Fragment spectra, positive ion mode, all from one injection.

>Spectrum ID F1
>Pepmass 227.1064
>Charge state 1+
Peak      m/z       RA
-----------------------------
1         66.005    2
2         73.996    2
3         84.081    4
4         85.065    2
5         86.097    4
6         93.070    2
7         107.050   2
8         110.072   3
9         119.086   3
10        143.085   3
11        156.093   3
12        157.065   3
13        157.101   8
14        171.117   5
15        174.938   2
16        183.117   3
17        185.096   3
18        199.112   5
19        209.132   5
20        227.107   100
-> Precursor loses CO to 199.112, C2H2O to 185.096, CO2 to 183.117. Fragments with one fitting formula: 171.117 C13H15+, 157.101 C12H13+, 143.085 C11H11+, 93.070 C7H9+, 86.097 C5H12N+, 84.081 C5H10N+. RT = 217 s

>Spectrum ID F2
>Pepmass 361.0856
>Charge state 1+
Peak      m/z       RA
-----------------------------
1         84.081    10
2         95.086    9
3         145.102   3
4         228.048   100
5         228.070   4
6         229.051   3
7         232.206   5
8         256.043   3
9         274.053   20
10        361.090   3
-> Candidate ion formulas, none certain: C17H17N2O5S+ 0.12. Fragments with one fitting formula: 95.086 C7H11+, 84.081 C5H10N+. RT = 244 s

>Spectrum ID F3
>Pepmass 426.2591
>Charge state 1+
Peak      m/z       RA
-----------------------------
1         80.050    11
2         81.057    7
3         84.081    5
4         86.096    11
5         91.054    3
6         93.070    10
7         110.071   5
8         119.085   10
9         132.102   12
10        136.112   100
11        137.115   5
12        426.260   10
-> Candidate ion formulas, none certain: C21H36N3O6+ 0.52. If right, neutral C21H35N3O6, [M+H]+. Assuming C21H36N3O6+: main product ions: 136.112 C9H14N+, 132.102 C6H14NO2+, 119.085 C9H11+, 110.071 C5H8N3+, 93.070 C7H9+, 86.096 C5H12N+, 84.081 C5H10N+, 80.050 C5H6N+. RT = 227 s

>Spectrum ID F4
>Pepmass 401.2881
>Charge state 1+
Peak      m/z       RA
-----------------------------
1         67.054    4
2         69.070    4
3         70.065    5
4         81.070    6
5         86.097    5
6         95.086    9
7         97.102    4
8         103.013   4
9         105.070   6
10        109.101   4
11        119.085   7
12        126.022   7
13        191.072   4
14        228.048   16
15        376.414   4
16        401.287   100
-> Fragments with one fitting formula: 119.085 C9H11+, 109.101 C8H13+, 105.070 C8H9+, 95.086 C7H11+, 86.097 C5H12N+, 81.070 C6H9+, 70.065 C4H8N+, 69.070 C5H9+, 67.054 C5H7+. RT = 235 s

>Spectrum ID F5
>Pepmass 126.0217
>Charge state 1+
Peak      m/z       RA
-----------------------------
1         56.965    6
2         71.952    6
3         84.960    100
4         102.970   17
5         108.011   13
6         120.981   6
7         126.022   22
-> Composition C2H8NO3S+; not identified further. May be an in-source fragment. Much of the strong signal is not assigned to this ion. RT = 226 s

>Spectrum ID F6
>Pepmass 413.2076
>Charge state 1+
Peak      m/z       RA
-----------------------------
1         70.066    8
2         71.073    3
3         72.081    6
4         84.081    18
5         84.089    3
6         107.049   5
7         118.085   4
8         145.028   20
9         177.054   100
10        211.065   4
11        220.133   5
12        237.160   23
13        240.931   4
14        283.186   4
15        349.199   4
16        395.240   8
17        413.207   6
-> Likely formula C23H28N2O5 ([M+H]+, ion C23H29N2O5+). Class: Cinnamic acids and derivatives. Confidence 0.90. RT = 215 s.
Peaks: 413.207: precursor | 237.160: C13H21N2O2+ | 220.133: C13H18NO2+ | 177.054: C10H9O3+ | 145.028: C9H5O2+ | 107.049: C7H7O+ | 84.081: C5H10N+ | 72.081: C4H10N+ | 70.066: C4H8N+
Chance of each structure for C23H28N2O5 [M+H]+: 0.16 COc1cc(C=CC(=O)NCCCCNC(=O)CCc2ccc(O)cc2)ccc1O (in silico) | 0.04 COc1cc(C=CC(=O)N(CCCCN)C(=O)CCc2ccc(O)cc2)ccc1O (in silico) | 0.80 other

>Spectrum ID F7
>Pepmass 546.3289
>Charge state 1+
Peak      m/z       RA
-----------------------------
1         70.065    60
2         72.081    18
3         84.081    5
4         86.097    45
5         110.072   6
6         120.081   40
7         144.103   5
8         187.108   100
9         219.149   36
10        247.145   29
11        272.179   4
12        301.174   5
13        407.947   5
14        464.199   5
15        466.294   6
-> Likely formula C28H43N5O6 ([M+H]+, ion C28H44N5O6+). Class: Polypeptides. Confidence 0.89. RT = 195 s.
Peaks: 247.145: C14H19N2O2+ | 219.149: C13H19N2O+ | 187.108: C8H15N2O3+ | 120.081: C8H10N+ | 110.072: C5H8N3+ | 86.097: C5H12N+ | 84.081: C5H10N+ | 72.081: C4H10N+ | 70.065: C4H8N+

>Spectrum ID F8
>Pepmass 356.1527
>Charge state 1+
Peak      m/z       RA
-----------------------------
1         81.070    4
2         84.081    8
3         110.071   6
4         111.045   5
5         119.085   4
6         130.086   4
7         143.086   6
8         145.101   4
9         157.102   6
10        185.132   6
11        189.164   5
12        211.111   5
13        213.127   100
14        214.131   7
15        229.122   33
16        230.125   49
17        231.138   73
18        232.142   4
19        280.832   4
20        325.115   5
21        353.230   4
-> Ion formula probably C17H26NO5S+. A better scan would help confirm this. Confidence 0.69. RT = 214 s.
Peaks: 231.138: C15H19O2+ | 229.122: C15H17O2+ | 213.127: C15H17O+ | 211.111: C15H15O+ | 189.164: C14H21+ | 185.132: C14H17+ | 157.102: C12H13+ | 145.101: C11H13+ | 143.086: C11H11+ | 111.045: C6H7O2+ | 84.081: C5H10N+ | 81.070: C6H9+

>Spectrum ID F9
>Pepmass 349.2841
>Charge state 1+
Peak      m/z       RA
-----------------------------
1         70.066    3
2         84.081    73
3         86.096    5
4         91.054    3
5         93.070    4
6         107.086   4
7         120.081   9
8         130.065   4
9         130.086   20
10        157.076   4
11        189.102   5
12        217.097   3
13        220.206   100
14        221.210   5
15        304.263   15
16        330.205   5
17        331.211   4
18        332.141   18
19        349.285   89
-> Candidate ion formulas, none certain: C21H37N2O2+ 0.49. Precursor loses CH3NO to 304.263. Fragments with one fitting formula: 130.086 C6H12NO2+, 120.081 C8H10N+, 86.096 C5H12N+, 84.081 C5H10N+. RT = 221 s

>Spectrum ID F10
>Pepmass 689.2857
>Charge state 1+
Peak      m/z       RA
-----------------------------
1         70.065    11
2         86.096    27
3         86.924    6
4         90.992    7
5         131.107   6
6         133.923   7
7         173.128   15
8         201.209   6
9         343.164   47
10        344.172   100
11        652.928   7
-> Fragments with one fitting formula: 173.128 C8H17N2O2+, 131.107 C7H15O2+, 86.096 C5H12N+, 70.065 C4H8N+. RT = 201 s

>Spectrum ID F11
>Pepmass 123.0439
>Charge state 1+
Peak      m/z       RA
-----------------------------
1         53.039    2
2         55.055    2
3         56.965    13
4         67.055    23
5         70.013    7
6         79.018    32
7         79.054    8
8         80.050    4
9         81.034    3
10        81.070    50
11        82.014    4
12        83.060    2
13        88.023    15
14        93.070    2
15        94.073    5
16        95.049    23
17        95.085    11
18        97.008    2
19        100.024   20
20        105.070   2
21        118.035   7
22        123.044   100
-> Likely formula C7H6O2 ([M+H]+, ion C7H7O2+). RT = 224 s

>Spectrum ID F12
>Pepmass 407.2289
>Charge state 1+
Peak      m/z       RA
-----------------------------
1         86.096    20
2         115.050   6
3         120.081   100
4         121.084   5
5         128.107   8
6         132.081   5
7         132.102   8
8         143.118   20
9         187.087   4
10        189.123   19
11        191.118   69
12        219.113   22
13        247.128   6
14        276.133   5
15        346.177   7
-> Likely formula C20H30N4O5 ([M+H]+, ion C20H31N4O5+). Class: Polypeptides. Confidence 0.98. RT = 185 s.
Peaks: 276.133: C14H18N3O3+ | 247.128: C10H19N2O5+ | 219.113: C12H15N2O2+ | 191.118: C11H15N2O+ | 189.123: C8H17N2O3+ | 187.087: C11H11N2O+ | 143.118: C7H15N2O+ | 132.102: C6H14NO2+ | 132.081: C9H10N+ | 128.107: C7H14NO+ | 120.081: C8H10N+ | 115.050: C4H7N2O2+ | 86.096: C5H12N+
Chance of each structure for C20H30N4O5 [M+H]+: 0.10 CCC(C)C(NC(=O)CNC(=O)C(Cc1ccccc1)NC(=O)C(C)N)C(=O)O (in silico) | 0.03 CC(C)CC(NC(=O)CNC(=O)C(Cc1ccccc1)NC(=O)C(C)N)C(=O)O (in silico) | 0.87 other

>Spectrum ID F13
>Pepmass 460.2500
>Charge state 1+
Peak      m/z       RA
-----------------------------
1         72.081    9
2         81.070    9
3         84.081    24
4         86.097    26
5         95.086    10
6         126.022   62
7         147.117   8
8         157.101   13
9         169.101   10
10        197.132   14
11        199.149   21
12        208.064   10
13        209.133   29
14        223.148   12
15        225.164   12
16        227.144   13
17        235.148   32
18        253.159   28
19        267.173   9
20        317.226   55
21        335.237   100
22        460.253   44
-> Ion formula probably C26H38NO4S+. Confidence 0.53. RT = 199 s.
Peaks: 460.253: precursor | 335.237: C24H31O+ | 317.226: C24H29+ | 253.159: C18H21O+ | 235.148: C18H19+ | 225.164: C17H21+ | 223.148: C17H19+ | 209.133: C16H17+ | 208.064: C7H14NO4S+ | 197.132: C15H17+ | 169.101: C13H13+ | 157.101: C12H13+ | 147.117: C11H15+ | 126.022: C2H8NO3S+ | 95.086: C7H11+ | 86.097: C5H12N+ | 84.081: C5H10N+ | 81.070: C6H9+ | 72.081: C4H10N+

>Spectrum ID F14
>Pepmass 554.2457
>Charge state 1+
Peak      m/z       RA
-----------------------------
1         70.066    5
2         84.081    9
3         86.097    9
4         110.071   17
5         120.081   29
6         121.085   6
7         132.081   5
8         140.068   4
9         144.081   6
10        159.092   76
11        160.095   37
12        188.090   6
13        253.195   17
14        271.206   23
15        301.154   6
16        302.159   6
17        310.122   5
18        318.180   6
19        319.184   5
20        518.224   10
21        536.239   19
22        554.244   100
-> Precursor loses 2 H2O to 518.224. Fragments with one fitting formula: 159.092 C10H11N2+, 144.081 C10H10N+, 132.081 C9H10N+, 120.081 C8H10N+, 110.071 C5H8N3+, 86.097 C5H12N+, 84.081 C5H10N+, 70.066 C4H8N+. RT = 222 s

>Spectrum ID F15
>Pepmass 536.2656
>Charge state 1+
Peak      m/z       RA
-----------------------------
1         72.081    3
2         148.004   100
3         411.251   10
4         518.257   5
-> [M+Na]+ of C26H43NO7S; probably CC(CCC(=O)NCCS(=O)(=O)O)C1CCC2C3C(O)CC4CC(=O)CCC4(C)C3CC(O)C12C or a near isomer. Class: Steroids and steroid derivatives. Confidence 0.76. RT = 232 s.
Peaks: 411.251: C24H36NaO4+
Chance of each structure for C26H43NO7S [M+Na]+: 0.28 CC(CCC(=O)NCCS(=O)(=O)O)C1CCC2C3C(O)CC4CC(=O)CCC4(C)C3CC(O)C12C | 0.72 other

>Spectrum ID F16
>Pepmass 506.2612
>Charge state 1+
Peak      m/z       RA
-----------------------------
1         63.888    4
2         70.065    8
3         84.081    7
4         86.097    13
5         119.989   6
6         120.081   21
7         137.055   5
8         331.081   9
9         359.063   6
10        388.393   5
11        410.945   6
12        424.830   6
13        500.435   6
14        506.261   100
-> Tentatively CC(=O)NCCCCN(CCCNC(=O)CCc1ccc(O)cc1)C(=O)CCc1ccc(O)cc1 (C27H37N3O5, [M+Na]+). Another ion of the same compound would help confirm this. Confidence 0.58. RT = 203 s.
Peaks: 506.261: precursor | 137.055: C3H9N2O4+ | 120.081: C8H10N+ | 86.097: C5H12N+ | 84.081: C5H10N+ | 70.065: C4H8N+

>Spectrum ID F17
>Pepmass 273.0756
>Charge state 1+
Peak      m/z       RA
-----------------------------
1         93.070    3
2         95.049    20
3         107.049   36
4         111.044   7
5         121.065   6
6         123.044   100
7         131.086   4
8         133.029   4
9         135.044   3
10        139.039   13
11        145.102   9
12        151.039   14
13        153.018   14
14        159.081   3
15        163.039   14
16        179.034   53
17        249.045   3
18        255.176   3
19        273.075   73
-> Tentatively BIDD:ER0071, O=C1c2c(O)cc(O)cc2OCC1c1ccc(O)cc1 or a related isomer (C15H12O5, [M+H]+). Class: Isoflavonoids. Confidence 0.51. RT = 196 s.
Peaks: 273.075: precursor | 179.034: C9H7O4+ | 163.039: C9H7O3+ | 153.018: C7H5O4+ | 151.039: C8H7O3+ | 139.039: C7H7O3+ | 123.044: C7H7O2+ | 121.065: C8H9O+ | 111.044: C6H7O2+ | 107.049: C7H7O+ | 95.049: C6H7O+
Chance of each structure for C15H12O5 [M+H]+: 0.30 BIDD:ER0071, O=C1c2c(O)cc(O)cc2OCC1c1ccc(O)cc1 | 0.18 6-Hydroxydihydrodaidzein, O=C1c2cc(O)c(O)cc2OCC1c1ccc(O)cc1 | 0.05 8-Hydroxydihydrodaidzein, O=C1c2ccc(O)c(O)c2OCC1c1ccc(O)cc1 | 0.04 7,8-dihydroxy-3-(4-hydroxyphenyl)-3,4-dihydrochromen-2-one, O=C1Oc2c(ccc(O)c2O)CC1c1ccc(O)cc1 | 0.43 other

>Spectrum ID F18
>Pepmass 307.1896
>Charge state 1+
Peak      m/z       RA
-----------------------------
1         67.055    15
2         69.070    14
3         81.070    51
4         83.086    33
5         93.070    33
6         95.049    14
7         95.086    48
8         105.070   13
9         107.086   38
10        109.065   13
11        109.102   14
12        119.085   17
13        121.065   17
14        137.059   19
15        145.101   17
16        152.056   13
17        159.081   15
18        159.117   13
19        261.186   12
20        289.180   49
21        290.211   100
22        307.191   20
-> Precursor loses H2O to 289.180. Fragments with one fitting formula: 159.117 C12H15+, 145.101 C11H13+, 121.065 C8H9O+, 119.085 C9H11+, 109.102 C8H13+, 109.065 C7H9O+, 107.086 C8H11+, 105.070 C8H9+, 95.086 C7H11+, 95.049 C6H7O+, 93.070 C7H9+, 83.086 C6H11+, 81.070 C6H9+, 69.070 C5H9+, 67.055 C5H7+. RT = 237 s

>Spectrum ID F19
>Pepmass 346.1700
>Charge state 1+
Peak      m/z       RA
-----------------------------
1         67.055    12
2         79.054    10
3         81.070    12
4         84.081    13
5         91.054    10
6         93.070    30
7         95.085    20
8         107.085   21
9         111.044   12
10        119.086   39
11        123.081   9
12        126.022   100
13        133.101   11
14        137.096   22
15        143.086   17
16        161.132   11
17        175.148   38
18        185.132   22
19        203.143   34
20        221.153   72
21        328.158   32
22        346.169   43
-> Likely formula C16H27NO5S ([M+H]+, ion C16H28NO5S+). Confidence 0.70. RT = 235 s.
Peaks: 346.169: precursor | 328.158: C16H26NO4S+ | 221.153: C14H21O2+ | 203.143: C14H19O+ | 185.132: C14H17+ | 175.148: C13H19+ | 161.132: C12H17+ | 143.086: C11H11+ | 137.096: C9H13O+ | 133.101: C10H13+ | 126.022: C2H8NO3S+ | 123.081: C8H11O+ | 119.086: C9H11+ | 111.044: C6H7O2+ | 107.085: C8H11+ | 95.085: C7H11+ | 93.070: C7H9+ | 91.054: C7H7+ | 84.081: C5H10N+ | 81.070: C6H9+ | 79.054: C6H7+ | 67.055: C5H7+

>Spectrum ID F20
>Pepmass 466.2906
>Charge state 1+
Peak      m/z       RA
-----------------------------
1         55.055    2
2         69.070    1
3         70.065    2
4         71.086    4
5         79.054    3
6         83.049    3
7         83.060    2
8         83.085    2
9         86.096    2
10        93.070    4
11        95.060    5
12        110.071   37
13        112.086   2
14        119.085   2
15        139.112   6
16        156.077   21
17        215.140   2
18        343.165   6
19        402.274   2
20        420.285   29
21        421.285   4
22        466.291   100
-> Ion formula probably C24H40N3O6+. Confidence 0.64. RT = 232 s.
Peaks: 466.291: precursor | 420.285: C23H38N3O4+ | 402.274: C23H36N3O3+ | 156.077: C6H10N3O2+ | 139.112: C9H15O+ | 119.085: C9H11+ | 112.086: C5H10N3+ | 110.071: C5H8N3+ | 95.060: C5H7N2+ | 93.070: C7H9+ | 86.096: C5H12N+ | 83.085: C6H11+ | 83.060: C4H7N2+ | 83.049: C5H7O+ | 79.054: C6H7+ | 71.086: C5H11+ | 70.065: C4H8N+ | 55.055: C4H7+

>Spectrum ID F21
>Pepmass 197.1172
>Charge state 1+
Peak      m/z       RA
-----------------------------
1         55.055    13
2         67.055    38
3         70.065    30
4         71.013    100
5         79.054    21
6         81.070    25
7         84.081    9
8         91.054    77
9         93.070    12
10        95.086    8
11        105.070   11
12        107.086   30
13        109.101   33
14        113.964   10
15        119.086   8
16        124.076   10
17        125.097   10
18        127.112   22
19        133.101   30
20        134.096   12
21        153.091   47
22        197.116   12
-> Precursor loses CH2O2 + H2O to 133.101. Fragments with one fitting formula: 134.096 C9H12N+, 133.101 C10H13+, 127.112 C8H15O+, 125.097 C8H13O+, 124.076 C7H10NO+, 119.086 C9H11+, 109.101 C8H13+, 107.086 C8H11+, 105.070 C8H9+, 95.086 C7H11+, 93.070 C7H9+, 91.054 C7H7+, 81.070 C6H9+, 79.054 C6H7+, 71.013 C3H3O2+, 67.055 C5H7+, 55.055 C4H7+. RT = 185 s

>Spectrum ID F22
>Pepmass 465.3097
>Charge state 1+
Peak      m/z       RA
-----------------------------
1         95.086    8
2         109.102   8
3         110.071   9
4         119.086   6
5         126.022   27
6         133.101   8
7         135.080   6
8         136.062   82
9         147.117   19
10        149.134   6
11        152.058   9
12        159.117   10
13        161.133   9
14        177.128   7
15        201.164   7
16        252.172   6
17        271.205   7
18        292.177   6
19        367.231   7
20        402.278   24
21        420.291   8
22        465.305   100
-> Fragments with one fitting formula: 161.133 C12H17+, 159.117 C12H15+, 147.117 C11H15+, 136.062 C5H6N5+, 135.080 C9H11O+, 133.101 C10H13+, 119.086 C9H11+, 110.071 C5H8N3+, 109.102 C8H13+, 95.086 C7H11+. RT = 239 s

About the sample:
Sample origin: Mus musculus
MS platform: Q Exactive
Study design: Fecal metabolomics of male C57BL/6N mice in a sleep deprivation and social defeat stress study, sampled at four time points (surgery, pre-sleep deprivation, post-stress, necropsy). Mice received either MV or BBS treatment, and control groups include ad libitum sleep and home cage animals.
Latitude and longitude as deposited: 42.06 N, 87.67 W
Sleep: ad libitum
Treatment: MV
Material: stool
Strain: C57BL/6N
Method: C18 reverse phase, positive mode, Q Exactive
Extract: methanol-water (1:1)
Time: pre sleep deprivation
Data set: ONR Primary - Stool
Tags: sleep, GNPS, ONR, Stool, Metabolomics
